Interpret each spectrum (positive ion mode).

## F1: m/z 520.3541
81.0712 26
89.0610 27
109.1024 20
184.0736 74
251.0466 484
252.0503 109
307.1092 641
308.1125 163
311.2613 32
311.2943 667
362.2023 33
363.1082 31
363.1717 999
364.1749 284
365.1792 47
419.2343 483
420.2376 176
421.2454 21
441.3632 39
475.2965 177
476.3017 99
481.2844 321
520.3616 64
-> Tentative formulas, best first: C30H51NO4P+ 0.09. Precursor loses C2H7N to 475.2965. RT = 6.1 min

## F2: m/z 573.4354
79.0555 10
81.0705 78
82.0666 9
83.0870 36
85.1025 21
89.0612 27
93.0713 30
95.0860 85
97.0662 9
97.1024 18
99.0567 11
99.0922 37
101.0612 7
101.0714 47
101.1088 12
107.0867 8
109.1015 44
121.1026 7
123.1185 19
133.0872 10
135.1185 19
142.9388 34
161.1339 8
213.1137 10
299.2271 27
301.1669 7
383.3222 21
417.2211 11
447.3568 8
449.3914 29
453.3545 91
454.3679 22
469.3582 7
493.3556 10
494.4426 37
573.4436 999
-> By mass alone: 109.1015 C8H13+, 101.0714 C4H9N2O+, 99.0922 C5H11N2+, 95.0860 C7H11+, 81.0705 C6H9+. RT = 6.0 min

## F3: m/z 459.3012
81.0712 23
95.0506 25
95.0861 39
107.0867 21
109.1028 25
119.0859 40
147.1185 22
185.1172 57
235.0301 37
235.0517 529 C12H12O3P+
236.0553 90
291.0843 35
291.1143 656 C16H20O3P+
292.1171 130
310.3105 208
347.1769 999 C20H28O3P+
348.1802 246
363.1749 20
403.2393 170 C24H36O3P+
404.2426 51
447.3548 30
-> Ion C28H44O3P+, likely [M+H]+ of C28H43O3P; structure open. RT = 6.1 min.
Possible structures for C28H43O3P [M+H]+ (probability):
  bis(2,4-ditert-butylphenyl) hydrogen phosphite, CC(C)(C)c1ccc(OP(O)Oc2ccc(C(C)(C)C)cc2C(C)(C)C)c(C(C)(C)C)c1: 0.49
  bis(3,5-ditert-butylphenyl) hydrogen phosphite, CC(C)(C)c1cc(OP(O)Oc2cc(C(C)(C)C)cc(C(C)(C)C)c2)cc(C(C)(C)C)c1: 0.03
  bis(3,4-ditert-butylphenyl) hydrogen phosphite, CC(C)(C)c1ccc(OP(O)Oc2ccc(C(C)(C)C)c(C(C)(C)C)c2)cc1C(C)(C)C: 0.03
  something else: 0.45

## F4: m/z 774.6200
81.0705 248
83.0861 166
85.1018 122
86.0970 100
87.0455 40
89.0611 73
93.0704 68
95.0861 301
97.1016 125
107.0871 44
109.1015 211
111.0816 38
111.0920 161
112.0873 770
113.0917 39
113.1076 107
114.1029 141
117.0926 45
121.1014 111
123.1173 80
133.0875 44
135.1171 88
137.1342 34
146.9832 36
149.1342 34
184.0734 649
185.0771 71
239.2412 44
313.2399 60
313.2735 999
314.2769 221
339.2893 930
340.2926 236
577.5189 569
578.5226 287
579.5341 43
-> By mass alone: 135.1171 C10H15+, 123.1173 C9H15+, 121.1014 C9H13+, 114.1029 C5H12N3+, 113.1076 C6H13N2+, 112.0873 C5H10N3+, 111.0920 C6H11N2+, 109.1015 C8H13+, 97.1016 C7H13+, 95.0861 C7H11+, 93.0704 C7H9+, 86.0970 C5H12N+, 85.1018 C6H13+, 83.0861 C6H11+, 81.0705 C6H9+. RT = 6.1 min

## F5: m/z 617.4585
89.0612 9
95.0869 8
145.0284 51 C9H5O2+
177.0546 193 C10H9O3+
178.0581 25
617.4597 999 C32H66NaO9+ (precursor)
-> Ion C32H66NaO9+, likely [M+Na]+ of C32H66O9; structure open. Class: Organooxygen compounds. Another ion of the same compound would help confirm this. RT = 6.0 min

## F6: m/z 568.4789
81.0705 67 C6H9+
83.0861 50 C6H11+
85.1018 158 C6H13+
87.0445 37
89.0603 999
90.0636 47
93.0705 28
95.0860 41 C7H11+
97.1017 81 C7H13+
102.0918 112
105.0702 25
107.0707 28
107.0859 26
111.1172 45 C8H15+
117.0913 42 C6H13O2+
119.0857 48 C9H11+
121.1017 24
123.1171 136 C9H15+
133.0861 551
134.0894 49
145.1013 44 C11H13+
157.1011 29
159.1168 29
171.1166 28
177.1123 167
215.1277 89 C11H19O4+
283.1757 26
311.2944 284 C20H39O2+
312.2982 55
313.3097 47
327.2012 76 C14H31O8+
368.3524 320
369.3555 94
447.3478 32
551.4517 77 C30H63O8+
552.4570 32
-> Tentatively CCCCCCCCCCCCCCCCOCCOCCOCCOCCOCCOCCOCCO or a related isomer (C30H62O8, [M+NH4]+). RT = 6.0 min.
Possible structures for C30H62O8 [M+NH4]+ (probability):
  CCCCCCCCCCCCCCCCOCCOCCOCCOCCOCCOCCOCCO: 0.65
  something else: 0.35

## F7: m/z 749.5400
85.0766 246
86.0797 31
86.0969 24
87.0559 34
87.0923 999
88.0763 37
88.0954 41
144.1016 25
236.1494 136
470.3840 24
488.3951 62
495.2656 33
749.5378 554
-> Tentative composition C38H78NaO12+. Another ion of the same compound would help confirm this. Some main peaks are unassigned, so the spectrum may be mixed. RT = 6.0 min

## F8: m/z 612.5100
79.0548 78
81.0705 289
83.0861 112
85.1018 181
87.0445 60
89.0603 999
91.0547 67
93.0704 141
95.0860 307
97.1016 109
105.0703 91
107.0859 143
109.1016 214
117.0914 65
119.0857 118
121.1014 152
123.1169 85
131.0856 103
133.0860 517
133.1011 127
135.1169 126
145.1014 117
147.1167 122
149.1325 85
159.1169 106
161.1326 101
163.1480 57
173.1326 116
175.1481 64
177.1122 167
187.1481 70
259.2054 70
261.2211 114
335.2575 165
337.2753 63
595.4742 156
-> By mass alone: 173.1326 C13H17+, 163.1480 C12H19+, 161.1326 C12H17+, 159.1169 C12H15+, 149.1325 C11H17+, 147.1167 C11H15+, 145.1014 C11H13+, 135.1169 C10H15+, 133.1011 C10H13+, 133.0860 C6H13O3+, 131.0856 C10H11+, 123.1169 C9H15+, 121.1014 C9H13+, 119.0857 C9H11+, 117.0914 C6H13O2+, 109.1016 C8H13+, 107.0859 C8H11+, 105.0703 C8H9+, 97.1016 C7H13+, 95.0860 C7H11+, 93.0704 C7H9+, 91.0547 C7H7+, 89.0603 C4H9O2+, 87.0445 C4H7O2+, 85.1018 C6H13+, 83.0861 C6H11+, 81.0705 C6H9+, 79.0548 C6H7+. Often a marker: 133.0860 (polyethylene glycol unit), 89.0603 (polyethylene glycol unit); isomers are possible. RT = 6.0 min

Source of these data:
Organism or sample type: Zea mays
Acquired on: Q-Exactive
Health: infected
Method: Q-Exactive LC-MS/MS
Dataset: 3D-Maize I
